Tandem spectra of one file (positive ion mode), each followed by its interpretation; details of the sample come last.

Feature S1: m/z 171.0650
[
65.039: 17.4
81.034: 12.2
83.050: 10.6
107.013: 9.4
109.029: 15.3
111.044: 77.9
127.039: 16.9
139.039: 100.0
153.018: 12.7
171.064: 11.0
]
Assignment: Likely formula C8H10O4 ([M+H]+, ion C8H11O4+). CE 27.5.
Annotated peaks: 65.039 C5H5+; 81.034 C5H5O+ (C3H6O3 lost); 83.050 C5H7O+ (C3H4O3 lost); 109.029 C6H5O2+ (C2H6O2 lost); 111.044 C6H7O2+ (C2H4O2 lost); 127.039 C6H7O3+ (C2H4O lost); 139.039 C7H7O3+ (CH4O lost); 171.064 C8H11O4+ (precursor)

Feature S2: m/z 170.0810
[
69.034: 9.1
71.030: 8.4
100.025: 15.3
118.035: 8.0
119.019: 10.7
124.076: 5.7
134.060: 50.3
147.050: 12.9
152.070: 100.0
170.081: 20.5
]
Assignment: Likely formula C8H11NO3 ([M+H]+, ion C8H12NO3+). CE 27.5.
Possible structures for C8H11NO3 [M+H]+ (probability): pyridoxine, Cc1ncc(CO)c(CO)c1O: 35%; 2,5-bis(hydroxymethyl)-4-methylpyridin-3-ol, Cc1c(CO)cnc(CO)c1O: 3%; not listed: 62%
Annotated peaks: 69.034 C4H5O+; 124.076 C7H10NO+ (CH2O2 lost); 134.060 C8H8NO+ (2 H2O lost); 152.070 C8H10NO2+ (H2O lost); 170.081 C8H12NO3+ (precursor)

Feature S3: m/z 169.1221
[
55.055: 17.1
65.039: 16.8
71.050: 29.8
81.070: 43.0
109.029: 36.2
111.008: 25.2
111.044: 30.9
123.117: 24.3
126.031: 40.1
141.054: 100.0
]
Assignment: Likely formula C10H16O2 ([M+H]+, ion C10H17O2+). CE 27.5.
Annotated peaks: 55.055 C4H7+; 65.039 C5H5+; 71.050 C4H7O+ (C6H10O lost); 81.070 C6H9+ (C4H8O2 lost); 111.044 C6H7O2+ (C4H10 lost); 123.117 C9H15+ (CH2O2 lost)

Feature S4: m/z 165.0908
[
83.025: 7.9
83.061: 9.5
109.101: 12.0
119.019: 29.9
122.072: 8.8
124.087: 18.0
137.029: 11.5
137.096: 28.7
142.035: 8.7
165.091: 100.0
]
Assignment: Best ion formula, uncertain: C10H13O2+. The call may need more than this one scan. CE 27.5.

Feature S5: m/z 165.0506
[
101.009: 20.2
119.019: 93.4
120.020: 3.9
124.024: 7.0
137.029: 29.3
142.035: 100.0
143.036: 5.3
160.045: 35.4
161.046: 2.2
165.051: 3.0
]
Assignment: Reads as magnesium adduct ion (MgC6H9N2O2+). CE 27.5.

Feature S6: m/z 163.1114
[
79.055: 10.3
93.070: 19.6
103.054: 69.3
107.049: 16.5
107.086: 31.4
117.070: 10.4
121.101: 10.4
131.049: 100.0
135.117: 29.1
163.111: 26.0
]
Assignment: Composition C11H15O+; not identified further. CE 27.5.
Possible structures for C11H16O2 [M+H-H2O]+ (probability): Dihydroactinidiolide, CC1(C)CCCC2(C)OC(=O)C=C12: 4%; 3-hydroxy-3,7-dimethyl-2,3a,4,7a-tetrahydro-1H-inden-5-one, CC1=CC(=O)CC2C1CCC2(C)O: 4%; CCC(O)C=CC=CC=CC(C)=O (in silico): 3%; not listed: 89%
Annotated peaks: 79.055 C6H7+ (C5H8O lost); 93.070 C7H9+ (C4H6O lost); 103.054 C8H7+ (C3H8O lost); 107.049 C7H7O+ (C4H8 lost); 107.086 C8H11+ (C3H4O lost); 117.070 C9H9+ (C2H6O lost); 121.101 C9H13+ (C2H2O lost); 135.117 C10H15+ (CO lost); 163.111 C11H15O+ (precursor)

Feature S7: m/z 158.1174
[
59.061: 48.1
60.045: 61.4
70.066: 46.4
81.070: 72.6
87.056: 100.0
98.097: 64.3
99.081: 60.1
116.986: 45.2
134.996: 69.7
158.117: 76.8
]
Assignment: Likely formula C8H15NO2 ([M+H]+, ion C8H16NO2+). CE 27.5.
Annotated peaks: 60.045 C2H6NO+ (C6H10O lost); 70.066 C4H8N+ (C4H8O2 lost); 81.070 C6H9+ (C2H7NO2 lost); 98.097 C6H12N+ (C2H4O2 lost); 99.081 C6H11O+ (C2H5NO lost); 158.117 C8H16NO2+ (precursor)

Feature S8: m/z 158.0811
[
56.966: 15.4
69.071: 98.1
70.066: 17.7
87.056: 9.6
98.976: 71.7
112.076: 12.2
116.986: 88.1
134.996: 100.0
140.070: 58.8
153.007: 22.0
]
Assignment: Composition C7H12NO3+; not identified further. Some main peaks are unassigned, so the spectrum may be mixed. CE 27.5.

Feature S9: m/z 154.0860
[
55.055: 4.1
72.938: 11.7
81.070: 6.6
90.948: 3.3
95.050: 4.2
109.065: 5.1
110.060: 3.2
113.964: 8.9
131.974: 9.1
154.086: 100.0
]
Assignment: Composition C8H12NO2+; not identified further. CE 27.5.
Annotated peaks: 55.055 C4H7+ (C4H5NO2 lost); 81.070 C6H9+ (C2H3NO2 lost); 95.050 C6H7O+ (C2H5NO lost); 109.065 C7H9O+ (CH3NO lost); 110.060 C6H8NO+ (C2H4O lost); 154.086 C8H12NO2+ (precursor)

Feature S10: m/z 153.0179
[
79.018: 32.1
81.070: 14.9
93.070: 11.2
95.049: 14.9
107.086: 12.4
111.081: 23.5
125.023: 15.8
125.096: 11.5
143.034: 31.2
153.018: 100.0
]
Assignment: Best ion formula, uncertain: C7H5O4+. The call may need more than this one scan. CE 27.5.

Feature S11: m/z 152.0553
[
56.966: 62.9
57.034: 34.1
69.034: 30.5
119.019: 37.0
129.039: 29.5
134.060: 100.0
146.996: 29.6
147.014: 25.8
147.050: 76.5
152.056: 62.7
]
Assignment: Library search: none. No formula scored well. CE 27.5.

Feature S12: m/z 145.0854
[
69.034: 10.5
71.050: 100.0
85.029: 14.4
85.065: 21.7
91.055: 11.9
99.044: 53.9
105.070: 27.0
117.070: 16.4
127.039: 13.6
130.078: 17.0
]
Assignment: Likely formula C7H12O3 ([M+H]+, ion C7H13O3+). CE 27.5.
Annotated peaks: 69.034 C4H5O+ (C3H8O2 lost); 71.050 C4H7O+ (C3H6O2 lost); 85.029 C4H5O2+ (C3H8O lost); 85.065 C5H9O+ (C2H4O2 lost); 91.055 C7H7+ (3 H2O lost); 99.044 C5H7O2+ (C2H6O lost)

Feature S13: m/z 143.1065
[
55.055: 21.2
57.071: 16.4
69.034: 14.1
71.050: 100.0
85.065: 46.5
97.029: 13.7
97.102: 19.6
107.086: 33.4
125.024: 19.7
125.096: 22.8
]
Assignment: Likely formula C8H14O2 ([M+H]+, ion C8H15O2+). CE 27.5.
Annotated peaks: 55.055 C4H7+ (C4H8O2 lost); 57.071 C4H9+ (C4H6O2 lost); 69.034 C4H5O+ (C4H10O lost); 71.050 C4H7O+ (C4H8O lost); 85.065 C5H9O+ (C3H6O lost); 97.102 C7H13+ (CH2O2 lost); 107.086 C8H11+ (2 H2O lost); 125.096 C8H13O+ (H2O lost)

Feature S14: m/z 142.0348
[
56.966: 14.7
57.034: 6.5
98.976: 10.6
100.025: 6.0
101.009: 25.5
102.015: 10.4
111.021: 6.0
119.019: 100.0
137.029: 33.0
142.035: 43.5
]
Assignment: Reads as magnesium adduct ion (MgC4H8NO3+). CE 27.5.

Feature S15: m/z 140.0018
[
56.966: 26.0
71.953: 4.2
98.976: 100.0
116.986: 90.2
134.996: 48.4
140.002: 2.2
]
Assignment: Reads as inorganic or metal-containing ion. CE 27.5.

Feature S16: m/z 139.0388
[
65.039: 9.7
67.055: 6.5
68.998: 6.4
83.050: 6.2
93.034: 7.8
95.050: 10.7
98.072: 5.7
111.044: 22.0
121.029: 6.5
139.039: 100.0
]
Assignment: Likely formula C7H6O3 ([M+H]+, ion C7H7O3+). CE 27.5.
Possible structures for C7H6O3 [M+H]+ (probability): 3,6-dihydroxycyclohepta-2,4,6-trien-1-one, O=c1cc(O)ccc(O)c1: 13%; 6-methyl-4-oxopyran-2-carbaldehyde, Cc1cc(=O)cc(C=O)o1: 10%; 2-ethenyl-3-hydroxypyran-4-one, C=Cc1occc(=O)c1O: 6%; 3-ethenyl-4-hydroxypyran-2-one, C=Cc1c(O)ccoc1=O: 4%; not listed: 67%
Annotated peaks: 65.039 C5H5+ (C2H2O3 lost); 67.055 C5H7+ (C2O3 lost); 68.998 C3HO2+ (C4H6O lost); 83.050 C5H7O+ (C2O2 lost); 93.034 C6H5O+ (CH2O2 lost); 95.050 C6H7O+ (CO2 lost); 111.044 C6H7O2+ (CO lost); 121.029 C7H5O2+ (H2O lost); 139.039 C7H7O3+ (precursor)

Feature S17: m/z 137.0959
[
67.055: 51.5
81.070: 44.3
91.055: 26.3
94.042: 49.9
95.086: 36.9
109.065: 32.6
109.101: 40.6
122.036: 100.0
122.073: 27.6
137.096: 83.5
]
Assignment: Likely formula C9H12O ([M+H]+, ion C9H13O+). CE 27.5.
Possible structures for C9H12O [M+H]+ (probability): Mesitol, Cc1cc(C)c(O)c(C)c1: 40%; 2,4,4-trimethylcyclohexa-2,5-dien-1-one, CC1=CC(C)(C)C=CC1=O: 20%; 2,3,6-Trimethylphenol, Cc1ccc(C)c(O)c1C: 6%; 3,4,5-trimethylphenol, Cc1cc(O)cc(C)c1C: 5%; 2,3,5-trimethylphenol, Cc1cc(C)c(C)c(O)c1: 4%; not listed: 25%
Annotated peaks: 67.055 C5H7+ (C4H6O lost); 81.070 C6H9+ (C3H4O lost); 91.055 C7H7+ (C2H6O lost); 94.042 C6H6O+•; 95.086 C7H11+ (C2H2O lost); 109.065 C7H9O+ (C2H4 lost); 109.101 C8H13+ (CO lost); 122.073 C8H10O+•; 137.096 C9H13O+ (precursor)

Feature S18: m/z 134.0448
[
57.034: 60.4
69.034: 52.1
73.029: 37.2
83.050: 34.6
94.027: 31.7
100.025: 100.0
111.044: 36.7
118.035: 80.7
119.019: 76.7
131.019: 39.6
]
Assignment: Best ion formula, uncertain: C4H8NO4+. The call may need more than this one scan. Some main peaks are unassigned, so the spectrum may be mixed. CE 27.5.

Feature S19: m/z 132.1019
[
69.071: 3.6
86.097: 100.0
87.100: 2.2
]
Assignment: [M+H]+ of C6H13NO2; a weak lead is Leucine, CC(C)CC(N)C(=O)O or something close to it. CE 27.5.
Possible structures for C6H13NO2 [M+H]+ (probability): Leucine, CC(C)CC(N)C(=O)O: 62%; Isoleucine, CCC(C)C(N)C(=O)O: 5%; not listed: 33%
Annotated peaks: 86.097 C5H12N+ (CH2O2 lost)

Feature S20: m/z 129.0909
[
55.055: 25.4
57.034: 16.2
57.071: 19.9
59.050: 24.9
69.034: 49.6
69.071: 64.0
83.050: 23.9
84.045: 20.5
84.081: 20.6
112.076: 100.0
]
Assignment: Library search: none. No formula scored well. Losses from the precursor: C2H6O to 83.050, C2H4O2 to 69.071. Low-mass fragments fit 84.081 C5H10N+, 84.045 C4H6NO+, 83.050 C5H7O+. Often a marker: 84.081 (lysine or pipecolate immonium), 84.045 (glutamate or glutamine fragment); isomers are possible. CE 27.5.

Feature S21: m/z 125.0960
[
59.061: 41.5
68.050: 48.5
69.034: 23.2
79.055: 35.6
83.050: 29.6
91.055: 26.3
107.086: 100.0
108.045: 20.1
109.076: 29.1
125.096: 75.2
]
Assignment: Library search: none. No formula scored well. Losses from the precursor: H2O to 107.086, C3H6 to 83.050, C2H6O to 79.055, C4H8 to 69.034. Low-mass fragments fit 109.076 C6H9N2+, 107.086 C8H11+, 83.050 C5H7O+, 79.055 C6H7+. CE 27.5.

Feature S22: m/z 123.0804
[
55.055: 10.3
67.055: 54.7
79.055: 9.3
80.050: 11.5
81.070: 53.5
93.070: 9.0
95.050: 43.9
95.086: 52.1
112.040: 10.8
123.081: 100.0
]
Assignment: Likely formula C8H10O ([M+H]+, ion C8H11O+). CE 27.5.
Annotated peaks: 55.055 C4H7+ (C4H4O lost); 67.055 C5H7+ (C3H4O lost); 79.055 C6H7+ (C2H4O lost); 81.070 C6H9+ (C2H2O lost); 93.070 C7H9+ (CH2O lost); 95.050 C6H7O+ (C2H4 lost); 95.086 C7H11+ (CO lost); 123.081 C8H11O+ (precursor)

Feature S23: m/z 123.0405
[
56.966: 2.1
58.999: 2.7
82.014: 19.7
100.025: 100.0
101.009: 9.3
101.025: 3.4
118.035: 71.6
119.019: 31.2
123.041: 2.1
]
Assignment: Reads as magnesium adduct ion (MgC4H7N2O+). CE 27.5.

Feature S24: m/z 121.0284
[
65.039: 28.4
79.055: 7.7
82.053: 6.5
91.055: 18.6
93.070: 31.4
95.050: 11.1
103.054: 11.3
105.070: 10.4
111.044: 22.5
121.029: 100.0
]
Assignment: Composition C7H5O2+; not identified further. CE 27.5.

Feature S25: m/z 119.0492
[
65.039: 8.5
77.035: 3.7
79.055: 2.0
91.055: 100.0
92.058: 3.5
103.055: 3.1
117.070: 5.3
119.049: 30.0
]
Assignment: Composition C8H7O+; not identified further. CE 27.5.
Possible structures (probability): Phenylacetic acid, O=C(O)Cc1ccccc1 as [M+H-H2O]+: 30%; 4-ethenylidenecyclohexa-2,5-dien-1-one, C=C=C1C=CC(=O)C=C1 as [M+H]+: 4%; not listed: 66%
Annotated peaks: 65.039 C5H5+ (C3H2O lost); 91.055 C7H7+ (CO lost); 119.049 C8H7O+ (precursor)

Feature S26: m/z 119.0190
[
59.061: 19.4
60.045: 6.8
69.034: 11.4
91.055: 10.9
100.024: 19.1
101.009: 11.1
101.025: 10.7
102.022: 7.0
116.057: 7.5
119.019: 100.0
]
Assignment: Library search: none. No formula scored well. Losses from the precursor: H2O to 101.009. CE 27.5.

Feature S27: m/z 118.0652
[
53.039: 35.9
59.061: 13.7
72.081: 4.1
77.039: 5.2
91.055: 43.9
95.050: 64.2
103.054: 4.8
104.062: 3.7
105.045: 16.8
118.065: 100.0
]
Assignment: Best ion formula, uncertain: C8H8N+. The call may need more than this one scan. CE 27.5.

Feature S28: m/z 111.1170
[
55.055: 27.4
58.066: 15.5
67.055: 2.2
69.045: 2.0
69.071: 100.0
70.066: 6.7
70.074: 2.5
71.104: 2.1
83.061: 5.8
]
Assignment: Best ion formula, uncertain: C8H15+. The call may need more than this one scan. CE 27.5.
Possible structures for C8H16O [M+H-H2O]+ (probability): Octanal, CCCCCCCC=O: 12%; 1-Octen-3-ol, C=CC(O)CCCCC: 6%; 2-Octanone, CCCCCCC(C)=O: 3%; not listed: 79%
Annotated peaks: 55.055 C4H7+ (C4H8 lost); 69.071 C5H9+ (C3H6 lost)

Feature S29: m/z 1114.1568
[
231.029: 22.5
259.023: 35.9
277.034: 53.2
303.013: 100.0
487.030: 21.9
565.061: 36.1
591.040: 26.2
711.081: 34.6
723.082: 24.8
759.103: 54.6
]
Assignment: Best ion formula, uncertain: C47H40NO31+. Likely class: Tannins. CE 27.5.
Annotated peaks: 231.029 C12H7O5+; 259.023 C13H7O6+; 277.034 C13H9O7+; 711.081 C32H23O19+; 723.082 C33H23O19+; 759.103 C33H27O21+

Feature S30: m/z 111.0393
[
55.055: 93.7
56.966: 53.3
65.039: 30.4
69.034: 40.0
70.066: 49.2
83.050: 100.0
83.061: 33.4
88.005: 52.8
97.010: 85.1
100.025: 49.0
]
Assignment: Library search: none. No formula scored well. CE 27.5.

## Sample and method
Source given for the study: Quercus aliena var. acutiserrata
Instrument: Q Exactive
Study: Reference metabolome of Quercus aliena var. acutiserrata, several tissues, redundant spectra removed
